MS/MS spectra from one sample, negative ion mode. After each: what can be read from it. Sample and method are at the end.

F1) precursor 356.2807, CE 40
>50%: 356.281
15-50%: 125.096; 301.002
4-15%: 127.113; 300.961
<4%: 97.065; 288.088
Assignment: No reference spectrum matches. No confident formula. The spectrum may be mixed. Eluted at 7.5 min.

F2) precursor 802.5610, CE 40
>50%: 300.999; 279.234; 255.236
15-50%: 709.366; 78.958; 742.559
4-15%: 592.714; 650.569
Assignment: Composition C43H81NO10P-; not identified further. This scan alone may not settle the call. Eluted at 7.5 min.

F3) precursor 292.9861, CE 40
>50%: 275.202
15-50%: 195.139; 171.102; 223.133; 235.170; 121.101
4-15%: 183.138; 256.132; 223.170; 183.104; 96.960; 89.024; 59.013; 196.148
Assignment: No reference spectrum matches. No confident formula. The spectrum may be mixed. Eluted at 7.5 min.

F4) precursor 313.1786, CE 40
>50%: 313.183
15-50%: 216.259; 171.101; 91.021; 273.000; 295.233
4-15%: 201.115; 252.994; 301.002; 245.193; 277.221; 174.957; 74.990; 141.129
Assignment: Best ion formula, uncertain: C18H26NaO3-. This ion alone may not settle the call. The spectrum may be mixed. Eluted at 7.5 min.

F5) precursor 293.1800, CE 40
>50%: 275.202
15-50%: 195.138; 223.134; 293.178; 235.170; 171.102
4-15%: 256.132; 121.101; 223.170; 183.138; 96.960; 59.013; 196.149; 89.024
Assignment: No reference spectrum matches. No confident formula. The spectrum may be mixed. Eluted at 7.5 min.

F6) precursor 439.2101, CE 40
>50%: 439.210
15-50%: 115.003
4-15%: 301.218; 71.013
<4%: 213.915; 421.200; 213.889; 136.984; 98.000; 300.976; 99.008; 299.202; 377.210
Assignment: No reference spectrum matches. No confident formula. Eluted at 7.5 min.

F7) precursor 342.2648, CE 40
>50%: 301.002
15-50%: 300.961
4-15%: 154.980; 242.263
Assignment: Composition C19H36NO4-; not identified further. This scan alone may not settle the call. Some main peaks are unassigned, so the spectrum may be mixed. The spectrum may be mixed. Eluted at 7.5 min.

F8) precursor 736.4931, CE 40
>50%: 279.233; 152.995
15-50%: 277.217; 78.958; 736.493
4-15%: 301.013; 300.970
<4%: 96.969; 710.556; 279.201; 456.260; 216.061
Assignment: Composition C41H71NO8P-; not identified further. Eluted at 7.5 min.

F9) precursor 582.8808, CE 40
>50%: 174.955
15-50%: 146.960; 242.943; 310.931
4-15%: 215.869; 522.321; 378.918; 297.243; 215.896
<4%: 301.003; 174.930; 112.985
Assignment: Reads as inorganic or metal-containing ion. Eluted at 7.6 min.

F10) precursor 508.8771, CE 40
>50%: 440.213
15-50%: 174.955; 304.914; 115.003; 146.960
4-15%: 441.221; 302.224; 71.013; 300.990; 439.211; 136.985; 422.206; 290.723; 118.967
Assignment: Reads as inorganic or metal-containing ion. This scan alone may not settle the call. The spectrum may be mixed. Eluted at 7.6 min.

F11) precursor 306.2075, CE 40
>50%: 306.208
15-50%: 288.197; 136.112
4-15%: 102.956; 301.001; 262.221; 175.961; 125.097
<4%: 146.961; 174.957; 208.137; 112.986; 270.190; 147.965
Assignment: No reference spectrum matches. No confident formula. The spectrum may be mixed. Eluted at 7.6 min.

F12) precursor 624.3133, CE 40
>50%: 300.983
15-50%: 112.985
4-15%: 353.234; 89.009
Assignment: Best ion formula, uncertain: C26H52NNaO12P-. This ion alone may not settle the call. Eluted at 7.6 min.

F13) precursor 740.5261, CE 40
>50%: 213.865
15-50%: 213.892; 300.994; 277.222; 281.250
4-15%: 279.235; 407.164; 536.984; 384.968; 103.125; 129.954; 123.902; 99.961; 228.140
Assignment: Best ion formula, uncertain: C41H75NO8P-. This scan alone may not settle the call. Some main peaks are unassigned, so the spectrum may be mixed. Eluted at 7.6 min.

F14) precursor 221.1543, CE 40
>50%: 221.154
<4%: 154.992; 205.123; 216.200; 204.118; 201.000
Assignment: Best ion formula, uncertain: C14H21O2-. This scan alone may not settle the call. Eluted at 7.6 min.

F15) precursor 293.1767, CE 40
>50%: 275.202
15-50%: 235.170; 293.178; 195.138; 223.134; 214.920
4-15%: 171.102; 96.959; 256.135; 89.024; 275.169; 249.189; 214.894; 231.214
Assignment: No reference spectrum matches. No confident formula. The spectrum may be mixed. Eluted at 7.6 min.

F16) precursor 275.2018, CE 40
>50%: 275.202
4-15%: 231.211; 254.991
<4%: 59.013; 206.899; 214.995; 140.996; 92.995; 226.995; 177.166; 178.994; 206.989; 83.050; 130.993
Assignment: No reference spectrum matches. No confident formula. Losses from the precursor: CO2 to 231.211. Eluted at 7.6 min.

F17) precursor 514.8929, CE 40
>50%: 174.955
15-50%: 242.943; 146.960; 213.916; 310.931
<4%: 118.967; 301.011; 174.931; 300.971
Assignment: Reads as inorganic or metal-containing ion. This scan alone may not settle the call. Eluted at 7.6 min.

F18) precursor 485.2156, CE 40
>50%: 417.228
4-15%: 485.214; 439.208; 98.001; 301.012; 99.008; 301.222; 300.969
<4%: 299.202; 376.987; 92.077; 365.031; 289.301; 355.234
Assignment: Best ion formula, uncertain: C25H34NaO8-. This ion alone may not settle the call. Eluted at 7.6 min.

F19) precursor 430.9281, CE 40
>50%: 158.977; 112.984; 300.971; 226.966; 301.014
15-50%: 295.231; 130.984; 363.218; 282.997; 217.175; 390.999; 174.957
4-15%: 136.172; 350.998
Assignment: Reads as inorganic or metal-containing ion. This scan alone may not settle the call. The spectrum may be mixed. Eluted at 7.6 min.

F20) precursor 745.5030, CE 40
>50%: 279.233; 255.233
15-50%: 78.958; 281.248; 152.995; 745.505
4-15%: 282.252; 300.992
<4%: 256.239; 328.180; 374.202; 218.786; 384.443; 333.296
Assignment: Best ion formula, uncertain: C40H74O10P-. The call may need more than this one scan. Eluted at 7.6 min.

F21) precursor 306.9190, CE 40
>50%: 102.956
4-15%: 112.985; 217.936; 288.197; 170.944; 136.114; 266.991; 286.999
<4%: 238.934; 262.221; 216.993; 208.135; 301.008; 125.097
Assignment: Reads as salt cluster ion (C4H4O8ClNa4-). This scan alone may not settle the call. The spectrum may be mixed. Eluted at 7.6 min.

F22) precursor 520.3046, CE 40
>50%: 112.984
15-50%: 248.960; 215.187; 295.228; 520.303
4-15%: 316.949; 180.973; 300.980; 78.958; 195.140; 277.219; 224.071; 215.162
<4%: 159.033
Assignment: Best ion formula, uncertain: C25H47NO8P-. This ion alone may not settle the call. The spectrum may be mixed. Eluted at 7.6 min.

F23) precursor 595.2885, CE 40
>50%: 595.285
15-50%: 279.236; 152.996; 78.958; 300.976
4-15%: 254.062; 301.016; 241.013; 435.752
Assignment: Composition C27H48O12P-; not identified further. Eluted at 7.6 min.

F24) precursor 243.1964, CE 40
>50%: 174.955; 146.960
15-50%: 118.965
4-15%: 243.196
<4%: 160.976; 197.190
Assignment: Reads as inorganic or metal-containing ion. The spectrum may be mixed. Eluted at 7.6 min.

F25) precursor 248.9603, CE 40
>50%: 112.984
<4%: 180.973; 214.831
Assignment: Reads as salt cluster ion (C4O4F6Na-). Eluted at 7.6 min.

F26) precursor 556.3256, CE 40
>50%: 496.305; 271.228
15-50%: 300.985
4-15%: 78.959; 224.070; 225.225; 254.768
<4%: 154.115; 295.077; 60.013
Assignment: Composition C25H51NO10P-; not identified further. Eluted at 7.6 min.

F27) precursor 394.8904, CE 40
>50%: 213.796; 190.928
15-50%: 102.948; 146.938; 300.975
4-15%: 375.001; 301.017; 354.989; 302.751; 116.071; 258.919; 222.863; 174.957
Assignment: Reads as inorganic or metal-containing ion. The spectrum may be mixed. Eluted at 7.6 min.

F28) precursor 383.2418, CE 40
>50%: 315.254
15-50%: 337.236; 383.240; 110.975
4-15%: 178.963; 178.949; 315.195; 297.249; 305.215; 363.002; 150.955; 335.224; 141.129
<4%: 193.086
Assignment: Best ion formula, uncertain: C19H36NaO6-. This ion alone may not settle the call. Eluted at 7.6 min.

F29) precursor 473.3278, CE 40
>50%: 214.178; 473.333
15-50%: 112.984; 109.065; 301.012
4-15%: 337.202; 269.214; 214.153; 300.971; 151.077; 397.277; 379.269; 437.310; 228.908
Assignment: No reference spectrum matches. No confident formula. The spectrum may be mixed. Eluted at 7.7 min.

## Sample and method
Source: Triticum aestivum
Instrument: Thermo Q Exactive HF-X Orbitrap
Material: grain
Extract: 80% methanol
Strain: Zhoumai 22
Method: negative polarity, C18
Sample metadata: sample source: wheat grains; cultivar: ZM22
Data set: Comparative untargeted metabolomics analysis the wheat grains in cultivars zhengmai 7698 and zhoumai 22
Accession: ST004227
